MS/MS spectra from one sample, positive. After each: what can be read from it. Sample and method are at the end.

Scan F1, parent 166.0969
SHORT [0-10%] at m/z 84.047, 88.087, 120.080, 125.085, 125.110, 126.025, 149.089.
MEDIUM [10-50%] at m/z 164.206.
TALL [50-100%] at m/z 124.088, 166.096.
Ion formula probably C8H12N3O+. This scan alone may not settle the call. RT 13.6 min.

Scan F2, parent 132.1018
SHORT [0-10%] at m/z 90.979, 106.016, 109.018, 116.975.
MEDIUM [10-50%] at m/z 111.021, 121.965.
TALL [50-100%] at m/z 86.096 [C5H12N+ (loss of CH2O2)], 132.102 [precursor].
C6H14NO2+; most likely C6H13NO2 as [M+H]+. No structure assigned. This scan alone may not settle the call. Confidence 0.83. RT 13.8 min.
Structure candidates for C6H13NO2 [M+H]+, most likely first: Isoleucine, CCC(C)C(N)C(=O)O, p=0.23; Leucine, CC(C)CC(N)C(=O)O, p=0.05; something else, p=0.72

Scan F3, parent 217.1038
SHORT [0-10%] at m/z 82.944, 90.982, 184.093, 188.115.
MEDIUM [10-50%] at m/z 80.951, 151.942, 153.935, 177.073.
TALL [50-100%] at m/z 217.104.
Reads as inorganic or metal-containing ion. This scan alone may not settle the call. Confidence 0.78. RT 13.4 min.

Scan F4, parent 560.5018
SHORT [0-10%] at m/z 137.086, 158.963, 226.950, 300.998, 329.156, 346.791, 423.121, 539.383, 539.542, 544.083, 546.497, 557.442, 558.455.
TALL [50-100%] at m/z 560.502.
Ion formula probably C36H66NO3+. This scan alone may not settle the call. RT 13.9 min.

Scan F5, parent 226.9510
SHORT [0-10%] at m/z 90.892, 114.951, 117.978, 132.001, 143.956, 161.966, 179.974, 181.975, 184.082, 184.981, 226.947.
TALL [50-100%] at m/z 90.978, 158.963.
Reads as inorganic or metal-containing ion. Confidence 0.80. RT 14.5 min.

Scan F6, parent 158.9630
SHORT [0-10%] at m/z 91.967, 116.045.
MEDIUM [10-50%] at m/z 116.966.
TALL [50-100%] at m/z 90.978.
Probably not a sample metabolite as such: salt cluster ion, C2H2O4Na3+. This scan alone may not settle the call. Confidence 0.95. RT 13.5 min.

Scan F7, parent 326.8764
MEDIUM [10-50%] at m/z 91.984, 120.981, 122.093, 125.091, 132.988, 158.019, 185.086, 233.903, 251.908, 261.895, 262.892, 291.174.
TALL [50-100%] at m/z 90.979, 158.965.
Reads as inorganic or metal-containing ion. This scan alone may not settle the call. Confidence 0.76. RT 14.5 min.

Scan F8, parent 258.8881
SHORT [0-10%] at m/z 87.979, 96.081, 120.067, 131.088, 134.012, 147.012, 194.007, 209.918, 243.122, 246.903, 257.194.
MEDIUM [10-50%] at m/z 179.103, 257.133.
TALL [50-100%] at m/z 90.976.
Probably not a sample metabolite as such: salt cluster ion, CH5O4Cl2Na3K+. This scan alone may not settle the call. Confidence 0.94. RT 14.3 min.

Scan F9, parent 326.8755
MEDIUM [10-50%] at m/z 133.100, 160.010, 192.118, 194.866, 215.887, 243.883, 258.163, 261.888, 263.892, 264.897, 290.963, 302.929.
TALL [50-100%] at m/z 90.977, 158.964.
Reads as inorganic or metal-containing ion. This scan alone may not settle the call. Confidence 0.76. RT 14.0 min.

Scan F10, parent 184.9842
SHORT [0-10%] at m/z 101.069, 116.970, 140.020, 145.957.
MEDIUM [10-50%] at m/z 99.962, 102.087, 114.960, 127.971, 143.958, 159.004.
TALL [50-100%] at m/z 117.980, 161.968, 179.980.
Reads as inorganic or metal-containing ion. Confidence 0.80. RT 13.9 min.

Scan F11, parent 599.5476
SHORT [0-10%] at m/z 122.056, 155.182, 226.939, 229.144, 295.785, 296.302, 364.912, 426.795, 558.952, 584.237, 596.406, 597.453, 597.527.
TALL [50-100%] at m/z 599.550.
Ion formula probably C37H72N2NaO2+. This ion alone may not settle the call. RT 13.6 min.

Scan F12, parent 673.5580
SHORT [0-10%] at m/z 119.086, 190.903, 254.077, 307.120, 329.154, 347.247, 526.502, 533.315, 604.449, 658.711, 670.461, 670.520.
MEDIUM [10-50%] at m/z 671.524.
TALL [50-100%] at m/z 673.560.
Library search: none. No formula scored well. Fragments with one fitting formula: 119.086 C9H11+. RT 13.4 min.

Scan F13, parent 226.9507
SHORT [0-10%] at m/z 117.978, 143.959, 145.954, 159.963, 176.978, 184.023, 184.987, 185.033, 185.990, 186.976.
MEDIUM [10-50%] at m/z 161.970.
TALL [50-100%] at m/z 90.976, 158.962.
Reads as inorganic or metal-containing ion. Confidence 0.80. RT 14.1 min.

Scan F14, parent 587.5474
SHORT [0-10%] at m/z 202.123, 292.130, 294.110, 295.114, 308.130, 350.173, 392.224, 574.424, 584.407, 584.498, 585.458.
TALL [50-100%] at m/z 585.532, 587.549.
Ion formula C36H72N2NaO2+; adduct and structure open. This ion alone may not settle the call. RT 13.4 min.

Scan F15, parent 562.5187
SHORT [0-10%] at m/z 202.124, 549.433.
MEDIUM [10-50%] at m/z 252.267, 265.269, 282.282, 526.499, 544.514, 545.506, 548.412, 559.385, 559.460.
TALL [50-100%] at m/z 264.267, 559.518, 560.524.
Probably Cer 36:3;O2, C36H67NO3, as [M+H]+. Some main peaks are unassigned, so the spectrum may be mixed. RT 13.3 min.

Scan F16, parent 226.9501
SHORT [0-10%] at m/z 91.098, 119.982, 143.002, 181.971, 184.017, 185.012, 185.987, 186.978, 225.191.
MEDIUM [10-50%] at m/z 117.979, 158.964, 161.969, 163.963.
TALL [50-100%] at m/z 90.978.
Reads as inorganic or metal-containing ion. Confidence 0.80. RT 13.6 min.

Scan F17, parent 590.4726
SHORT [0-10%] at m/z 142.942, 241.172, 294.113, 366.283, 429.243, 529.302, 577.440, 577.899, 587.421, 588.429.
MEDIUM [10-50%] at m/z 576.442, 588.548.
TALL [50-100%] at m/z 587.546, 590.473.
Ion formula C34H65NNaO5+; adduct and structure open. This ion alone may not settle the call. Some main peaks are unassigned, so the spectrum may be mixed. RT 13.7 min.

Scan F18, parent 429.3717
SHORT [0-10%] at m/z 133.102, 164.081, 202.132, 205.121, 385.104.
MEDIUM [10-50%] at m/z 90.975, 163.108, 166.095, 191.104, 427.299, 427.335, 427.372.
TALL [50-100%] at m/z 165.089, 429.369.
Ion formula C29H49O2+; adduct and structure open. This scan alone may not settle the call. Some main peaks are unassigned, so the spectrum may be mixed. RT 13.6 min.

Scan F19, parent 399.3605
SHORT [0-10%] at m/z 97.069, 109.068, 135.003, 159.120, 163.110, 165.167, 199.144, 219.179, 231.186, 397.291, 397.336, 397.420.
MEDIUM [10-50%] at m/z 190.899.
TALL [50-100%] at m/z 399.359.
Ion formula C28H47O+; adduct and structure open. This scan alone may not settle the call. RT 13.4 min.

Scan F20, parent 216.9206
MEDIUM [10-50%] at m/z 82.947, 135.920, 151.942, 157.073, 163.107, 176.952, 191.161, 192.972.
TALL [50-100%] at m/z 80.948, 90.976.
Probably not a sample metabolite as such: salt cluster ion, C2O2ClF3Na3+. This scan alone may not settle the call. Confidence 0.95. RT 14.0 min.

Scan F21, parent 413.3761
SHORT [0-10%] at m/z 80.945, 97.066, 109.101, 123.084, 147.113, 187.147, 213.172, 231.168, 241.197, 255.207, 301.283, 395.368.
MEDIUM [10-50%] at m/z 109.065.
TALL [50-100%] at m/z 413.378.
Ion formula C29H49O+; adduct and structure open. RT 13.7 min.

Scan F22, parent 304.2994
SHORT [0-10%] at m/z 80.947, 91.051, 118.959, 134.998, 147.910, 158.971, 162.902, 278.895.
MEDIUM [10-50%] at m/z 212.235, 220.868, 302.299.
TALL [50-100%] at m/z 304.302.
Ion formula probably C21H38N+. RT 14.4 min.

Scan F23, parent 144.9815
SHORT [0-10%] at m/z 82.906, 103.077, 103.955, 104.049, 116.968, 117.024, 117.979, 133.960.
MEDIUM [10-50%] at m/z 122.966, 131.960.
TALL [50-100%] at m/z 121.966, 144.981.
Reads as inorganic or metal-containing ion. Confidence 0.80. RT 13.7 min.

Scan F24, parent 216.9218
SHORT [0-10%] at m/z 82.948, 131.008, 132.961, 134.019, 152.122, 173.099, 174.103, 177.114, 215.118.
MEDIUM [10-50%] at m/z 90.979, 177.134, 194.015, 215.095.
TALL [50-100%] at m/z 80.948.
Ion formula probably C5H4Cl3O3+. This scan alone may not settle the call. Some main peaks are unassigned, so the spectrum may be mixed. RT 14.5 min.

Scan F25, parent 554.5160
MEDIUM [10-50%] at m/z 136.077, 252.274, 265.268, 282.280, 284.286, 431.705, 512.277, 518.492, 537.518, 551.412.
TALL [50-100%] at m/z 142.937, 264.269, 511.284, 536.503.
A weak lead: Cer 34:1;O3, C34H67NO4, [M+H]+. Some main peaks are unassigned, so the spectrum may be mixed. RT 13.3 min.

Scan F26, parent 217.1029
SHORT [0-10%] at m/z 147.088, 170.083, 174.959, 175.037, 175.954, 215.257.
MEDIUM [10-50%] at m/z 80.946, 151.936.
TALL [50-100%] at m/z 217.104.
Reads as inorganic or metal-containing ion. This scan alone may not settle the call. Confidence 0.78. RT 13.9 min.

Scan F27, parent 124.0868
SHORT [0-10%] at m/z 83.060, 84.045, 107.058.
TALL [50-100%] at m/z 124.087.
Ion formula C6H10N3+; adduct and structure open. This scan alone may not settle the call. RT 14.1 min.

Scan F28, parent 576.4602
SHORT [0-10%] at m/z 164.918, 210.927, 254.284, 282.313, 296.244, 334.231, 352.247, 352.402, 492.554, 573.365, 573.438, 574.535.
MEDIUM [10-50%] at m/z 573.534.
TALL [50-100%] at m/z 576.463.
Ion formula probably C33H63NNaO5+. This ion alone may not settle the call. RT 13.5 min.

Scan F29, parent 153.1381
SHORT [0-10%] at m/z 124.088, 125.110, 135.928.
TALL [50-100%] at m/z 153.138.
Ion formula probably C9H17N2+. This scan alone may not settle the call. RT 13.7 min.

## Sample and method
Organism or sample type: Mus musculus
Acquired on: maXis
Preparation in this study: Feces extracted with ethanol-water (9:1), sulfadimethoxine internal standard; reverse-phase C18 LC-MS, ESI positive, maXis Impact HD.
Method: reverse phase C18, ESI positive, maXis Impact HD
Strain: C57Bl/6
Time: 2 months
Material: feces
Antibiotics: none
Extract: ethanol-water (9:1)
Treatment: normal chow diet
Study: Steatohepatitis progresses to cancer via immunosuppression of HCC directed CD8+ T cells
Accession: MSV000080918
